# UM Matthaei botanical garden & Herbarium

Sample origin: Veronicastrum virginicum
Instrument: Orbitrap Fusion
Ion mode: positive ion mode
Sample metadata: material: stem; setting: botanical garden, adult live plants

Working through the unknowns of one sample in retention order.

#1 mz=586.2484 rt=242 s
++, 5–25 %: 85.029 [C4H5O2+] / 131.049 [C9H7O+] / 149.060 [C9H9O2+] / 151.075 [C9H11O2+] / 161.059 [C10H9O2+] / 163.075 [C10H11O2+] / 175.075 [C11H11O2+] / 177.055 [C10H9O3+] / 205.086 [C12H13O3+] / 217.086 [C13H13O3+] / 339.121 / 341.138 / 371.149
+++, 25–60 %: 167.070 [C9H11O3+] / 181.086 [C10H13O3+] / 187.075 [C12H11O2+] / 193.086 [C11H13O3+]
++++, > 60 %: 209.081 [C11H13O4+]
What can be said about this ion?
Tentatively COc1cc(C=CCO)ccc1OC(CO)C(OC1OC(CO)C(O)C(O)C1O)c1cc(OC)c(O)c(OC)c1 or a related isomer (C27H36O13, [M+NH4]+). (p = 0.52).
Possible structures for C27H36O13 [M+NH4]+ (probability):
COc1cc(C=CCO)ccc1OC(CO)C(OC1OC(CO)C(O)C(O)C1O)c1cc(OC)c(O)c(OC)c1, p=15%
COc1cc(C=CCO)ccc1OC(CO)C(O)c1cc(OC)c(OC2OC(CO)C(O)C(O)C2O)c(OC)c1, p=7%
Guaiacylglycerol beta-sinapyl ether 7-O-glucoside, COc1cc(C(OC2OC(CO)C(O)C(O)C2O)C(CO)Oc2c(OC)cc(C=CCO)cc2OC)ccc1O, p=4%
Citrusin B, COc1cc(C(O)C(CO)Oc2c(OC)cc(C=CCO)cc2OC)ccc1OC1OC(CO)C(O)C(O)C1O, p=3%
other, p=71%

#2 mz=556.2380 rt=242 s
++, 5–25 %: 85.029 [C4H5O2+] / 119.049 [C8H7O+] / 131.049 [C9H7O+] / 147.044 [C9H7O2+] / 187.075 [C12H11O2+] / 193.086 [C11H13O3+] / 217.086 [C13H13O3+] / 279.101 [C18H15O3+] / 323.128 / 341.138
+++, 25–60 %: 151.075 [C9H11O2+] / 161.059 [C10H9O2+] / 175.075 [C11H11O2+] / 179.070 [C10H11O3+] / 309.112 / 311.127
++++, > 60 %: 137.060 [C8H9O2+] / 163.075 [C10H11O2+]
Annotation?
Tentatively COc1cc(C(OC2OC(CO)C(O)C(O)C2O)C(CO)Oc2ccc(C=CCO)cc2OC)ccc1O or a related isomer (C26H34O12, [M+NH4]+). (p = 0.53).
Possible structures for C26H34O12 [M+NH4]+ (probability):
Citrusin A, COc1cc(C=CCO)ccc1OC(CO)C(O)c1ccc(OC2OC(CO)C(O)C(O)C2O)c(OC)c1, p=30%
COc1ccc(C(OC2OC(CO)C(O)C(O)C2O)C(CO)Oc2ccc(C=CCO)cc2OC)cc1O, p=13%
COc1cc(C(OC2OC(CO)C(O)C(O)C2O)C(CO)Oc2ccc(C=CCO)cc2OC)ccc1O, p=11%
COc1cc(C(O)C(CO)Oc2ccc(C=CCOC3OC(CO)C(O)C(O)C3O)cc2OC)ccc1O, p=7%
COc1cc(C(O)C(COC2OC(CO)C(O)C(O)C2O)Oc2ccc(C=CCO)cc2OC)ccc1O, p=7%
other, p=32%

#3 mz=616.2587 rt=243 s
+, ≤ 5 %: 85.029 / 93.034 [C6H5O+] / 121.065 / 161.060 [C10H9O2+] / 191.071 / 265.108 / 369.133 / 401.158
++, 5–25 %: 149.059 [C9H9O2+] / 153.091 [C9H13O2+] / 167.070 [C9H11O3+] / 177.054 [C10H9O3+] / 181.086 [C10H13O3+] / 193.086 [C11H13O3+] / 205.086 [C12H13O3+] / 217.086 [C13H13O3+] / 383.148
++++, > 60 %: 209.081 [C11H13O4+]
Best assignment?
Tentatively COc1cc(C=CCO)cc(OC)c1OC(CO)C(O)c1cc(OC)c(OC2OC(CO)C(O)C(O)C2O)c(OC)c1 or a related isomer (C28H38O14, [M+NH4]+). (p = 0.52).
Possible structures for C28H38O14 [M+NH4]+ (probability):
COc1cc(C=CCO)cc(OC)c1OC(CO)C(O)c1cc(OC)c(OC2OC(CO)C(O)C(O)C2O)c(OC)c1, p=11%
COc1cc(C(O)C(COC2OC(CO)C(O)C(O)C2O)Oc2c(OC)cc(C=CCO)cc2OC)cc(OC)c1O, p=9%
COc1cc(C(O)C(CO)Oc2c(OC)cc(C=CCOC3OC(CO)C(O)C(O)C3O)cc2OC)cc(OC)c1O, p=4%
COc1cc(C(O)C(COC2C(O)OC(CO)C(O)C2O)Oc2c(OC)cc(C=CCO)cc2OC)cc(OC)c1O, p=3%
other, p=73%

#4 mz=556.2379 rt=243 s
++, 5–25 %: 85.029 [C4H5O2+] / 119.049 [C8H7O+] / 127.039 [C6H7O3+] / 147.044 [C9H7O2+] / 187.075 [C12H11O2+] / 193.086 [C11H13O3+] / 217.086 [C13H13O3+] / 279.101 [C18H15O3+] / 341.138
+++, 25–60 %: 131.049 [C9H7O+] / 151.075 [C9H11O2+] / 161.059 [C10H9O2+] / 175.075 [C11H11O2+] / 179.070 [C10H11O3+] / 309.112 / 311.127
++++, > 60 %: 137.060 [C8H9O2+] / 163.075 [C10H11O2+]
Annotation?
Tentatively COc1cc(C(OC2OC(CO)C(O)C(O)C2O)C(CO)Oc2ccc(C=CCO)cc2OC)ccc1O or a related isomer (C26H34O12, [M+NH4]+). (p = 0.53).
Possible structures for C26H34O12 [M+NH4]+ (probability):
Citrusin A, COc1cc(C=CCO)ccc1OC(CO)C(O)c1ccc(OC2OC(CO)C(O)C(O)C2O)c(OC)c1, p=30%
COc1ccc(C(OC2OC(CO)C(O)C(O)C2O)C(CO)Oc2ccc(C=CCO)cc2OC)cc1O, p=13%
COc1cc(C(OC2OC(CO)C(O)C(O)C2O)C(CO)Oc2ccc(C=CCO)cc2OC)ccc1O, p=11%
COc1cc(C(O)C(CO)Oc2ccc(C=CCOC3OC(CO)C(O)C(O)C3O)cc2OC)ccc1O, p=7%
COc1cc(C(O)C(COC2OC(CO)C(O)C(O)C2O)Oc2ccc(C=CCO)cc2OC)ccc1O, p=7%
other, p=32%

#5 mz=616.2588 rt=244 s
+, ≤ 5 %: 85.029 / 93.034 [C6H5O+] / 121.065 / 125.060 / 145.049 / 167.070 [C9H11O3+] / 401.157
++, 5–25 %: 147.044 [C9H7O2+] / 149.060 [C9H9O2+] / 153.091 [C9H13O2+] / 161.059 [C10H9O2+] / 177.054 [C10H9O3+] / 181.086 [C10H13O3+] / 193.086 [C11H13O3+]
++++, > 60 %: 209.081 [C11H13O4+]
Annotation?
Tentatively COc1cc(C=CCO)cc(OC)c1OC(CO)C(O)c1cc(OC)c(OC2OC(CO)C(O)C(O)C2O)c(OC)c1 or a related isomer (C28H38O14, [M+NH4]+). Likely class: Lignan glycosides. (p = 0.52).
Possible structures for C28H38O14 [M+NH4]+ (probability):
COc1cc(C=CCO)cc(OC)c1OC(CO)C(O)c1cc(OC)c(OC2OC(CO)C(O)C(O)C2O)c(OC)c1, p=11%
COc1cc(C(O)C(COC2OC(CO)C(O)C(O)C2O)Oc2c(OC)cc(C=CCO)cc2OC)cc(OC)c1O, p=9%
COc1cc(C(O)C(CO)Oc2c(OC)cc(C=CCOC3OC(CO)C(O)C(O)C3O)cc2OC)cc(OC)c1O, p=4%
COc1cc(C(O)C(COC2C(O)OC(CO)C(O)C2O)Oc2c(OC)cc(C=CCO)cc2OC)cc(OC)c1O, p=3%
other, p=73%

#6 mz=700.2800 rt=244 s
+, ≤ 5 %: 131.049 [C9H7O+] / 251.106 [C17H15O2+]
++, 5–25 %: 85.029 [C4H5O2+] / 147.044 [C9H7O2+] / 161.059 [C10H9O2+] / 187.075 [C12H11O2+] / 199.075 [C13H11O2+] / 279.101 [C18H15O3+] / 291.101 [C19H15O3+] / 293.103 [C15H17O6+] / 325.143 [C20H21O4+] / 341.138 [C20H21O5+] / 503.190 [C26H31O10+]
+++, 25–60 %: 163.075 [C10H11O2+] / 323.127 [C20H19O4+]
++++, > 60 %: 137.060 [C8H9O2+] / 175.075 [C11H11O2+] / 311.127 [C19H19O4+]
What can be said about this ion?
Tentatively COc1cc(C2Oc3c(OC)cc(C=CCOC4OC(CO)C(O)C(O)C4O)cc3C2CO)ccc1OC1OC(CO)C(O)C(O)C1O or a related isomer (C32H42O16, [M+NH4]+). (p = 0.53)

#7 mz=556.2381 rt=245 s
++, 5–25 %: 85.029 [C4H5O2+] / 119.049 [C8H7O+] / 127.039 [C6H7O3+] / 131.049 [C9H7O+] / 147.044 [C9H7O2+] / 187.075 [C12H11O2+] / 193.086 [C11H13O3+] / 217.086 [C13H13O3+] / 279.101 [C18H15O3+] / 341.139
+++, 25–60 %: 151.075 [C9H11O2+] / 161.059 [C10H9O2+] / 175.075 [C11H11O2+] / 179.070 [C10H11O3+] / 309.112 / 311.127
++++, > 60 %: 137.060 [C8H9O2+] / 163.075 [C10H11O2+]
Annotation?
Tentatively COc1cc(C(OC2OC(CO)C(O)C(O)C2O)C(CO)Oc2ccc(C=CCO)cc2OC)ccc1O or a related isomer (C26H34O12, [M+NH4]+). (p = 0.53).
Possible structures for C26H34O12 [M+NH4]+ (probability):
Citrusin A, COc1cc(C=CCO)ccc1OC(CO)C(O)c1ccc(OC2OC(CO)C(O)C(O)C2O)c(OC)c1, p=30%
COc1ccc(C(OC2OC(CO)C(O)C(O)C2O)C(CO)Oc2ccc(C=CCO)cc2OC)cc1O, p=13%
COc1cc(C(OC2OC(CO)C(O)C(O)C2O)C(CO)Oc2ccc(C=CCO)cc2OC)ccc1O, p=11%
COc1cc(C(O)C(CO)Oc2ccc(C=CCOC3OC(CO)C(O)C(O)C3O)cc2OC)ccc1O, p=7%
COc1cc(C(O)C(COC2OC(CO)C(O)C(O)C2O)Oc2ccc(C=CCO)cc2OC)ccc1O, p=7%
other, p=32%

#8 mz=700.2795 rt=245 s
+, ≤ 5 %: 293.100 / 311.091 [C18H15O5+] / 503.190 [C26H31O10+]
++, 5–25 %: 85.029 [C4H5O2+] / 147.044 [C9H7O2+] / 161.059 [C10H9O2+] / 187.074 / 199.076 [C13H11O2+] / 251.106 [C17H15O2+] / 279.101 [C18H15O3+] / 291.100 / 325.143 [C20H21O4+] / 341.137 [C20H21O5+]
+++, 25–60 %: 163.075 [C10H11O2+] / 323.127 [C20H19O4+]
++++, > 60 %: 137.060 [C8H9O2+] / 175.075 [C11H11O2+] / 311.127 [C19H19O4+]
Annotation?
Tentatively COc1cc(C2Oc3c(OC)cc(C=CCOC4OC(CO)C(O)C(O)C4O)cc3C2CO)ccc1OC1OC(CO)C(O)C(O)C1O or a related isomer (C32H42O16, [M+NH4]+). (p = 0.52)

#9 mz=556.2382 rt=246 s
++, 5–25 %: 85.029 [C4H5O2+] / 119.049 [C8H7O+] / 131.049 [C9H7O+] / 147.044 [C9H7O2+] / 187.075 [C12H11O2+] / 193.086 [C11H13O3+] / 217.086 [C13H13O3+] / 279.101 [C18H15O3+] / 323.129 / 341.138
+++, 25–60 %: 151.075 [C9H11O2+] / 161.060 [C10H9O2+] / 175.075 [C11H11O2+] / 179.070 [C10H11O3+] / 309.112 / 311.127
++++, > 60 %: 137.060 [C8H9O2+] / 163.075 [C10H11O2+]
Best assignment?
Tentatively COc1cc(C(OC2OC(CO)C(O)C(O)C2O)C(CO)Oc2ccc(C=CCO)cc2OC)ccc1O or a related isomer (C26H34O12, [M+NH4]+). (p = 0.53).
Possible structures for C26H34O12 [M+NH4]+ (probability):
Citrusin A, COc1cc(C=CCO)ccc1OC(CO)C(O)c1ccc(OC2OC(CO)C(O)C(O)C2O)c(OC)c1, p=30%
COc1ccc(C(OC2OC(CO)C(O)C(O)C2O)C(CO)Oc2ccc(C=CCO)cc2OC)cc1O, p=13%
COc1cc(C(OC2OC(CO)C(O)C(O)C2O)C(CO)Oc2ccc(C=CCO)cc2OC)ccc1O, p=11%
COc1cc(C(O)C(CO)Oc2ccc(C=CCOC3OC(CO)C(O)C(O)C3O)cc2OC)ccc1O, p=7%
COc1cc(C(O)C(COC2OC(CO)C(O)C(O)C2O)Oc2ccc(C=CCO)cc2OC)ccc1O, p=7%
other, p=32%

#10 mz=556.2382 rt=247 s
++, 5–25 %: 85.029 [C4H5O2+] / 119.049 [C8H7O+] / 131.049 [C9H7O+] / 147.044 [C9H7O2+] / 193.086 [C11H13O3+] / 217.086 [C13H13O3+] / 279.100 / 341.102 / 341.136
+++, 25–60 %: 151.075 [C9H11O2+] / 161.059 [C10H9O2+] / 175.075 [C11H11O2+] / 179.070 [C10H11O3+] / 187.075 [C12H11O2+] / 309.112 / 311.127
++++, > 60 %: 137.060 [C8H9O2+] / 163.075 [C10H11O2+]
What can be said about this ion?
Tentatively COc1cc(C(OC2OC(CO)C(O)C(O)C2O)C(CO)Oc2ccc(C=CCO)cc2OC)ccc1O or a related isomer (C26H34O12, [M+NH4]+). (p = 0.53).
Possible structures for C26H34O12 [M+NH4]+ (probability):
Citrusin A, COc1cc(C=CCO)ccc1OC(CO)C(O)c1ccc(OC2OC(CO)C(O)C(O)C2O)c(OC)c1, p=30%
COc1ccc(C(OC2OC(CO)C(O)C(O)C2O)C(CO)Oc2ccc(C=CCO)cc2OC)cc1O, p=13%
COc1cc(C(OC2OC(CO)C(O)C(O)C2O)C(CO)Oc2ccc(C=CCO)cc2OC)ccc1O, p=11%
COc1cc(C(O)C(CO)Oc2ccc(C=CCOC3OC(CO)C(O)C(O)C3O)cc2OC)ccc1O, p=7%
COc1cc(C(O)C(COC2OC(CO)C(O)C(O)C2O)Oc2ccc(C=CCO)cc2OC)ccc1O, p=7%
other, p=32%

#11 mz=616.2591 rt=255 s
+, ≤ 5 %: 85.029 / 93.034 [C6H5O+] / 121.065 / 125.060 / 161.060 [C10H9O2+] / 167.070 / 191.070
++, 5–25 %: 149.060 [C9H9O2+] / 153.091 [C9H13O2+] / 177.054 [C10H9O3+] / 181.086 [C10H13O3+] / 193.086 [C11H13O3+]
++++, > 60 %: 209.081 [C11H13O4+]
What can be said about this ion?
Tentatively COc1cc(C=CCO)cc(OC)c1OC(CO)C(O)c1cc(OC)c(OC2OC(CO)C(O)C(O)C2O)c(OC)c1 or a related isomer (C28H38O14, [M+NH4]+). Likely class: Lignan glycosides. (p = 0.52).
Possible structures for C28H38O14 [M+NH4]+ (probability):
COc1cc(C=CCO)cc(OC)c1OC(CO)C(O)c1cc(OC)c(OC2OC(CO)C(O)C(O)C2O)c(OC)c1, p=11%
COc1cc(C(O)C(COC2OC(CO)C(O)C(O)C2O)Oc2c(OC)cc(C=CCO)cc2OC)cc(OC)c1O, p=9%
COc1cc(C(O)C(CO)Oc2c(OC)cc(C=CCOC3OC(CO)C(O)C(O)C3O)cc2OC)cc(OC)c1O, p=4%
COc1cc(C(O)C(COC2C(O)OC(CO)C(O)C2O)Oc2c(OC)cc(C=CCO)cc2OC)cc(OC)c1O, p=3%
other, p=73%

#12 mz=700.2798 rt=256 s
+, ≤ 5 %: 131.049 / 145.049 / 201.091 / 217.085 / 251.106 [C17H15O2+]
++, 5–25 %: 161.059 [C10H9O2+] / 187.075 [C12H11O2+] / 199.075 [C13H11O2+] / 279.101 [C18H15O3+] / 291.101 [C19H15O3+] / 341.138 [C20H21O5+] / 503.190 [C26H31O10+]
+++, 25–60 %: 163.075 [C10H11O2+] / 325.143 [C20H21O4+]
++++, > 60 %: 137.060 [C8H9O2+] / 175.075 [C11H11O2+] / 311.127 [C19H19O4+] / 323.127 [C20H19O4+]
Best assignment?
Tentatively COc1cc(C2Oc3c(OC)cc(C=CCOC4OC(CO)C(O)C(O)C4O)cc3C2CO)ccc1OC1OC(CO)C(O)C(O)C1O or a related isomer (C32H42O16, [M+NH4]+). (p = 0.53)

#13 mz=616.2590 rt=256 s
+, ≤ 5 %: 85.029 / 93.034 [C6H5O+] / 121.065 / 125.060 / 161.059 / 167.070 [C9H11O3+]
++, 5–25 %: 149.060 [C9H9O2+] / 153.091 [C9H13O2+] / 177.054 [C10H9O3+] / 181.086 [C10H13O3+] / 193.086 [C11H13O3+]
++++, > 60 %: 209.081 [C11H13O4+]
Identity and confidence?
Tentatively COc1cc(C=CCO)cc(OC)c1OC(CO)C(O)c1cc(OC)c(OC2OC(CO)C(O)C(O)C2O)c(OC)c1 or a related isomer (C28H38O14, [M+NH4]+). (p = 0.52).
Possible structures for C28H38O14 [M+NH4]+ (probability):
COc1cc(C=CCO)cc(OC)c1OC(CO)C(O)c1cc(OC)c(OC2OC(CO)C(O)C(O)C2O)c(OC)c1, p=11%
COc1cc(C(O)C(COC2OC(CO)C(O)C(O)C2O)Oc2c(OC)cc(C=CCO)cc2OC)cc(OC)c1O, p=9%
COc1cc(C(O)C(CO)Oc2c(OC)cc(C=CCOC3OC(CO)C(O)C(O)C3O)cc2OC)cc(OC)c1O, p=4%
COc1cc(C(O)C(COC2C(O)OC(CO)C(O)C2O)Oc2c(OC)cc(C=CCO)cc2OC)cc(OC)c1O, p=3%
other, p=73%

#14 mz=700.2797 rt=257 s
+, ≤ 5 %: 145.050 / 251.107 [C17H15O2+] / 293.099 / 503.191 [C26H31O10+]
++, 5–25 %: 85.029 [C4H5O2+] / 147.044 [C9H7O2+] / 161.060 [C10H9O2+] / 187.075 [C12H11O2+] / 199.075 [C13H11O2+] / 279.101 [C18H15O3+] / 291.101 [C19H15O3+] / 325.143 [C20H21O4+] / 341.138 [C20H21O5+]
+++, 25–60 %: 163.075 [C10H11O2+] / 323.127 [C20H19O4+]
++++, > 60 %: 137.060 [C8H9O2+] / 175.075 [C11H11O2+] / 311.127 [C19H19O4+]
Best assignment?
Tentatively COc1cc(C2Oc3c(OC)cc(C=CCOC4OC(CO)C(O)C(O)C4O)cc3C2CO)ccc1OC1OC(CO)C(O)C(O)C1O or a related isomer (C32H42O16, [M+NH4]+). (p = 0.53)

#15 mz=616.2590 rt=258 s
+, ≤ 5 %: 85.029 / 93.034 [C6H5O+] / 121.065 / 125.060 / 145.049 / 147.044 / 161.060 / 167.070 / 369.133
++, 5–25 %: 149.060 [C9H9O2+] / 153.091 [C9H13O2+] / 177.054 [C10H9O3+] / 181.086 [C10H13O3+] / 193.086 [C11H13O3+]
++++, > 60 %: 209.081 [C11H13O4+]
Which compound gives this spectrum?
Tentatively COc1cc(C=CCO)cc(OC)c1OC(CO)C(O)c1cc(OC)c(OC2OC(CO)C(O)C(O)C2O)c(OC)c1 or a related isomer (C28H38O14, [M+NH4]+). Likely class: Lignan glycosides. (p = 0.52).
Possible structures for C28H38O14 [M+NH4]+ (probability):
COc1cc(C=CCO)cc(OC)c1OC(CO)C(O)c1cc(OC)c(OC2OC(CO)C(O)C(O)C2O)c(OC)c1, p=11%
COc1cc(C(O)C(COC2OC(CO)C(O)C(O)C2O)Oc2c(OC)cc(C=CCO)cc2OC)cc(OC)c1O, p=9%
COc1cc(C(O)C(CO)Oc2c(OC)cc(C=CCOC3OC(CO)C(O)C(O)C3O)cc2OC)cc(OC)c1O, p=4%
COc1cc(C(O)C(COC2C(O)OC(CO)C(O)C2O)Oc2c(OC)cc(C=CCO)cc2OC)cc(OC)c1O, p=3%
other, p=73%

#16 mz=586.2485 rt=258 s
+, ≤ 5 %: 121.065 / 125.060 / 131.049 / 147.044 / 161.059 / 179.070 / 193.086
++, 5–25 %: 93.034 [C6H5O+] / 137.060 [C8H9O2+] / 149.060 [C9H9O2+] / 153.091 [C9H13O2+] / 163.075 [C10H11O2+] / 177.054 [C10H9O3+] / 181.086 [C10H13O3+] / 339.122
++++, > 60 %: 209.081 [C11H13O4+]
Identity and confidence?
Tentatively Citrusin B, COc1cc(C(O)C(CO)Oc2c(OC)cc(C=CCO)cc2OC)ccc1OC1OC(CO)C(O)C(O)C1O or a related isomer (C27H36O13, [M+NH4]+). (p = 0.52).
Possible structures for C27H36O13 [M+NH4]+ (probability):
Citrusin B, COc1cc(C(O)C(CO)Oc2c(OC)cc(C=CCO)cc2OC)ccc1OC1OC(CO)C(O)C(O)C1O, p=30%
Guaiacylglycerol beta-sinapyl ether 7-O-glucoside, COc1cc(C(OC2OC(CO)C(O)C(O)C2O)C(CO)Oc2c(OC)cc(C=CCO)cc2OC)ccc1O, p=11%
COc1cc(C(O)C(CO)Oc2c(OC)cc(C=CCOC3OC(CO)C(O)C(O)C3O)cc2OC)ccc1O, p=3%
other, p=56%

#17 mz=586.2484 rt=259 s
+, ≤ 5 %: 93.034 [C6H5O+] / 121.065 / 125.060 / 131.049 / 148.047 / 161.059 / 179.070 / 191.070 / 278.102
++, 5–25 %: 137.060 [C8H9O2+] / 147.044 [C9H7O2+] / 149.060 [C9H9O2+] / 153.091 [C9H13O2+] / 163.075 [C10H11O2+] / 177.054 [C10H9O3+] / 181.086 [C10H13O3+] / 339.122
++++, > 60 %: 209.081 [C11H13O4+]
Annotation?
Tentatively Citrusin B, COc1cc(C(O)C(CO)Oc2c(OC)cc(C=CCO)cc2OC)ccc1OC1OC(CO)C(O)C(O)C1O or a related isomer (C27H36O13, [M+NH4]+). (p = 0.52).
Possible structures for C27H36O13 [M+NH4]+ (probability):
Citrusin B, COc1cc(C(O)C(CO)Oc2c(OC)cc(C=CCO)cc2OC)ccc1OC1OC(CO)C(O)C(O)C1O, p=30%
Guaiacylglycerol beta-sinapyl ether 7-O-glucoside, COc1cc(C(OC2OC(CO)C(O)C(O)C2O)C(CO)Oc2c(OC)cc(C=CCO)cc2OC)ccc1O, p=11%
COc1cc(C(O)C(CO)Oc2c(OC)cc(C=CCOC3OC(CO)C(O)C(O)C3O)cc2OC)ccc1O, p=3%
other, p=56%

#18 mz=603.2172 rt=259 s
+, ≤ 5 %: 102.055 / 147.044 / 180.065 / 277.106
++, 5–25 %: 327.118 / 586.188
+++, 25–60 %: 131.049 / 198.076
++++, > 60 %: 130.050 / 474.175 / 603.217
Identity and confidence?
Precursor loses C5H7NO3 to 474.175. Low-mass fragments fit 130.050 C5H8NO3+. Formula candidates: C29H35N2O12+ (94% of fragment height). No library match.

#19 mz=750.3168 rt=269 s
+, ≤ 5 %: 75.006 / 99.044 / 111.044 / 131.049 / 197.798 / 673.988 / 747.824
++, 5–25 %: 137.096 [C9H13O+] / 147.044 [C9H7O2+] / 147.081 [C10H11O+] / 179.106 [C11H15O2+] / 189.091 [C12H13O2+] / 197.117 [C11H17O3+] / 225.112 [C12H17O4+]
+++, 25–60 %: 161.096 [C11H13O+]
++++, > 60 %: 165.091 [C10H13O2+] / 207.101 [C12H15O3+] / 371.169 [C18H27O8+]
Annotation?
Tentative composition C33H52NO18+. (p = 0.51)

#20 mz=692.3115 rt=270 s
++, 5–25 %: 95.086 [C7H11+] / 147.080 [C10H11O+] / 231.138 [C15H19O2+] / 241.122 [C16H17O2+]
+++, 25–60 %: 111.044 [C6H7O2+] / 119.086 [C9H11+] / 135.080 [C9H11O+] / 137.060 [C8H9O2+] / 149.096 [C10H13O+] / 167.070 [C9H11O3+] / 203.107 [C13H15O2+] / 277.143 [C16H21O4+]
++++, > 60 %: 93.070 [C7H9+] / 111.081 [C7H11O+] / 121.101 [C9H13+] / 259.132 [C16H19O3+] / 295.154 [C16H23O5+] / 313.164 [C16H25O6+]
Annotation?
Tentative composition C31H50NO16+. Likely class: Prenol lipids. (p = 0.60).
Possible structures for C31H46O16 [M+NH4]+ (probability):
CC(=CCO)CCC=C(C)C(=O)OCC1(O)COC(OC2C(OC3OC=C(C(=O)O)C4CC(O)C(C)C34)OC(CO)C(O)C2O)C1O, p=15%
other, p=85%

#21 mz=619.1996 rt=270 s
+, ≤ 5 %: 83.011 / 111.044 / 157.048 / 163.038 / 165.054 / 305.063 / 319.079 / 457.145
++, 5–25 %: 113.021 [C3H6NaO3+] / 185.042 [C6H10NaO5+] / 231.062 [C11H12NaO4+] / 232.070 [C11H13NaO4+•] / 249.073 [C11H14NaO5+] / 393.115 [C17H22NaO9+] / 409.110 [C17H22NaO10+]
+++, 25–60 %: 201.037 [C6H10NaO6+]
++++, > 60 %: 147.044 [C9H7O2+] / 619.198 [precursor]
Identity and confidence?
Ion C28H36NaO14+, likely [M+Na]+ of C28H36O14; structure open. (p = 0.90)

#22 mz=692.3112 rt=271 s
++, 5–25 %: 95.086 [C7H11+] / 163.075 [C10H11O2+] / 167.070 [C9H11O3+] / 231.137 [C15H19O2+] / 241.122 [C16H17O2+]
+++, 25–60 %: 111.044 [C6H7O2+] / 119.086 [C9H11+] / 135.080 [C9H11O+] / 137.060 [C8H9O2+] / 149.096 [C10H13O+] / 203.106 [C13H15O2+] / 277.143 [C16H21O4+]
++++, > 60 %: 93.070 [C7H9+] / 111.081 [C7H11O+] / 121.101 [C9H13+] / 259.132 [C16H19O3+] / 295.154 [C16H23O5+] / 313.164 [C16H25O6+]
What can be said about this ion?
Tentative composition C31H50NO16+. (p = 0.58).
Possible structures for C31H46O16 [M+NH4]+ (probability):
CC(=CCO)CCC=C(C)C(=O)OCC1(O)COC(OC2C(OC3OC=C(C(=O)O)C4CC(O)C(C)C34)OC(CO)C(O)C2O)C1O, p=14%
other, p=86%

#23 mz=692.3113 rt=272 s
++, 5–25 %: 95.086 [C7H11+] / 99.045 [C5H7O2+] / 119.085 [C9H11+] / 167.070 [C9H11O3+] / 177.054 [C10H9O3+]
+++, 25–60 %: 111.044 [C6H7O2+] / 111.081 [C7H11O+] / 135.080 [C9H11O+] / 137.060 [C8H9O2+] / 149.096 [C10H13O+] / 203.107 [C13H15O2+] / 259.133 [C16H19O3+] / 277.144 [C16H21O4+] / 295.153 [C16H23O5+]
++++, > 60 %: 93.070 [C7H9+] / 121.101 [C9H13+] / 140.068 / 313.164 [C16H25O6+]
Which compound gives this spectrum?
Tentative composition C31H50NO16+. (p = 0.58).
Possible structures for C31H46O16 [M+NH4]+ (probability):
CC(=CCO)CCC=C(C)C(=O)OCC1(O)COC(OC2C(OC3OC=C(C(=O)O)C4CC(O)C(C)C34)OC(CO)C(O)C2O)C1O, p=18%
other, p=82%

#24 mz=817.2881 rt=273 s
+, ≤ 5 %: 185.042 [C6H10NaO5+] / 201.036 [C6H10NaO6+] / 203.052 / 249.073 [C11H14NaO5+] / 331.080 / 367.102 / 381.117 / 746.280
++, 5–25 %: 164.042 / 232.070 [C11H13NaO4+•] / 325.093 [C15H17O8+] / 326.095 [C22H14O3+•] / 459.162 [C22H28NaO9+]
+++, 25–60 %: 163.039 [C9H7O3+] / 205.047 [C9H10NaO4+] / 577.188 [C26H34NaO13+] / 591.203 [C27H36NaO13+]
++++, > 60 %: 817.287 [precursor]
Annotation?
Ion C38H50NaO18+, likely [M+Na]+ of C38H50O18; structure open. A better scan would help confirm this. (p = 0.82).
Possible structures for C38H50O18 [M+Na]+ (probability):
COc1cc(C(O)C(CO)Oc2c(OC)cc(C(O)C(CO)Oc3c(OC)cc(C=CCO)cc3OC)cc2OC)ccc1OC1OC(CO)C(O)C(O)C1O (in silico), p=10%
other, p=90%

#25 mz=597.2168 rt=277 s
+, ≤ 5 %: 85.029 / 205.086 / 219.101 [C13H15O3+] / 245.080 / 251.091 / 339.123 / 355.117 / 367.117
++, 5–25 %: 127.039 [C6H7O3+] / 181.049 [C9H9O4+] / 187.075 [C12H11O2+] / 221.080 [C12H13O4+] / 387.143 [C21H23O7+] / 399.143 [C22H23O7+]
+++, 25–60 %: 167.070 [C9H11O3+] / 263.091 [C14H15O5+]
++++, > 60 %: 233.080 [C13H13O4+] / 417.154 [C22H25O8+]
What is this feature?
Tentatively COc1cc(C(=O)C2COC(c3cc(OC)c(OC4OC(CO)C(O)C(O)C4O)c(OC)c3)C2CO)cc(OC)c1O or a related isomer (C28H36O14, [M+H]+). (p = 0.52)
